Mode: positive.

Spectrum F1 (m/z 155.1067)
{133.9500,0.113;131.9743,0.223;126.9556,0.186;113.9640,1.000;111.0808,0.128 C7H11O+;109.1016,0.457 C8H13+;109.0651,0.124 C7H9O+;97.0652,0.157 C6H9O+;95.0860,0.291 C7H11+;90.9482,0.112;81.0705,0.175 C6H9+;72.9378,0.354;69.0706,0.142 C5H9+;67.0550,0.339 C5H7+}
-> The ion is C9H15O2+. RT = 1.4 min.
Possible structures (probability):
  5-pentyl-3H-furan-2-one, CCCCCC1=CCC(=O)O1 as [M+H]+ (0.05)
  4-oxononanoic acid, CCCCCC(=O)CCC(=O)O as [M+H-H2O]+ (0.05)
  other (0.90)

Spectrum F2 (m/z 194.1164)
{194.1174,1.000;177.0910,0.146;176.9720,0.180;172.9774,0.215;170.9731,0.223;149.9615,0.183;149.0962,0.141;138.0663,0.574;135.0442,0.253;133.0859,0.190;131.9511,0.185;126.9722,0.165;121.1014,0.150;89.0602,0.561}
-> Losses from the precursor: NH3 to 177.0910, CH3NO to 149.0962, C3H9N to 135.0442. Low-mass fragments fit 149.0962 C10H13O+, 138.0663 C6H8N3O+, 133.0859 C6H13O3+, 89.0602 C4H9O2+. RT = 1.5 min

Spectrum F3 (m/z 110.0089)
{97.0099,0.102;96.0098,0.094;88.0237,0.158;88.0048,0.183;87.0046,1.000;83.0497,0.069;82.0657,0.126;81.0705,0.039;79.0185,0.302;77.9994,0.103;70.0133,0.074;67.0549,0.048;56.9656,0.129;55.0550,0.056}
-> Likely magnesium adduct ion: MgC3H4NO2+. This scan alone may not settle the call. RT = 1.5 min

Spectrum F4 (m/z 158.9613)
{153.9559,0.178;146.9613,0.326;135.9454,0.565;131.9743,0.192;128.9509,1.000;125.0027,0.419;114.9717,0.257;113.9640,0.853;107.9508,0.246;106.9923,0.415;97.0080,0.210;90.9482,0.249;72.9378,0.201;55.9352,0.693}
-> Likely inorganic or metal-containing ion. RT = 1.5 min

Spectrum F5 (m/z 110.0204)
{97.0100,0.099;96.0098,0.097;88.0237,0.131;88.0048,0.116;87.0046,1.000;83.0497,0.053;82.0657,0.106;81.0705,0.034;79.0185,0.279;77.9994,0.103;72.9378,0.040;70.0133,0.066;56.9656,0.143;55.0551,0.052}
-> Likely magnesium adduct ion: MgC2H4N3O+. This scan alone may not settle the call. RT = 1.5 min

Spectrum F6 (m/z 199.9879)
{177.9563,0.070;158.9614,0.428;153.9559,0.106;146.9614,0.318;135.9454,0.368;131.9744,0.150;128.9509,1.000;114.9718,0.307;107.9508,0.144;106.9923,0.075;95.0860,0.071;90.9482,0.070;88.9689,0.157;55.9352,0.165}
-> Likely inorganic or metal-containing ion. RT = 1.6 min

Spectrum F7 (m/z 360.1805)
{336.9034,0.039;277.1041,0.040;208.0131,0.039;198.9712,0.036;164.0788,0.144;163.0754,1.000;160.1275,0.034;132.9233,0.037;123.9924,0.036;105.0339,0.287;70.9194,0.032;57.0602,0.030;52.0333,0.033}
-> Tentative formulas, best first: C20H26NO5+ (score 0.56, explains 40%). Assuming C20H26NO5+: fragment formulas: 163.0754 C10H11O2+, 105.0339 C7H5O+. RT = 1.6 min

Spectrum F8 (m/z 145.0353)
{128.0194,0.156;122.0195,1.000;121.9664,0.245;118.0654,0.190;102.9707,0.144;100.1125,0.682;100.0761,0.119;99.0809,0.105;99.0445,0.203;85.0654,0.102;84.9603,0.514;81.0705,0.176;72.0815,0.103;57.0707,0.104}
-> No confident match or formula. RT = 1.6 min

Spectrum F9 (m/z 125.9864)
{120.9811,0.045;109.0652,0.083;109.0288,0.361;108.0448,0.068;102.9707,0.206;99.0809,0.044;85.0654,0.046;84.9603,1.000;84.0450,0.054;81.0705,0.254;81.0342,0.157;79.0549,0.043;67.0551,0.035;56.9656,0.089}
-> Likely inorganic or metal-containing ion. This scan alone may not settle the call. RT = 1.6 min

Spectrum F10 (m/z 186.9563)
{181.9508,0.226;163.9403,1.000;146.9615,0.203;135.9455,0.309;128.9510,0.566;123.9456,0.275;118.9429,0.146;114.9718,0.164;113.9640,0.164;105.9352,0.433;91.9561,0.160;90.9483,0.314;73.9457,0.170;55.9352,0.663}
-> Likely inorganic or metal-containing ion. RT = 1.6 min

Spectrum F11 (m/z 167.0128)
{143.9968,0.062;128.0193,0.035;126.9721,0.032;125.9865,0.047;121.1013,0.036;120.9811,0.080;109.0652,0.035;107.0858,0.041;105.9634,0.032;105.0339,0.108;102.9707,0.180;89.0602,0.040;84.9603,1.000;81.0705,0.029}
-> Likely inorganic or metal-containing ion. RT = 1.6 min

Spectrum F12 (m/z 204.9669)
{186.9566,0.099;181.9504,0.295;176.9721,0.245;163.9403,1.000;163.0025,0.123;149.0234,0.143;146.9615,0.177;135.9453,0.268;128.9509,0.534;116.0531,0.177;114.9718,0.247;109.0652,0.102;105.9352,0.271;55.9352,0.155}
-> Likely inorganic or metal-containing ion. RT = 1.6 min

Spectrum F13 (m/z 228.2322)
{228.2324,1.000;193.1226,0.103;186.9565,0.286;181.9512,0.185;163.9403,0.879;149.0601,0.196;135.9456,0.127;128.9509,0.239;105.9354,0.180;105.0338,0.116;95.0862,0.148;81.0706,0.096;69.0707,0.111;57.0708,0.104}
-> Best ion formula, uncertain: C14H30NO+. Much of the strong signal is not assigned to this ion. RT = 1.7 min

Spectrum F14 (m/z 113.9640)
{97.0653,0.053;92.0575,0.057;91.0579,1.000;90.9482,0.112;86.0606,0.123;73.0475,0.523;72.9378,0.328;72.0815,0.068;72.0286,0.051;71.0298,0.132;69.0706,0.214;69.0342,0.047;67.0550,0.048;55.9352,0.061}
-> No annotation. RT = 1.7 min

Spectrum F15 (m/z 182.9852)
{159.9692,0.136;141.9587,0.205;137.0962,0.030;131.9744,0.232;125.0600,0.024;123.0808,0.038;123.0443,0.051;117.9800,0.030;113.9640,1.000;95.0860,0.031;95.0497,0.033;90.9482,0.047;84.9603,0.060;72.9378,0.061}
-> Likely inorganic or metal-containing ion. RT = 1.7 min

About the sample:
Mass spectrometer: Q Exactive
Study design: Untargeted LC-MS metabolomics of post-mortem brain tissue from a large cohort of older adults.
Sample metadata: run type: blank
Dataset: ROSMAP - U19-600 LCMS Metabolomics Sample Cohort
Tags: brain
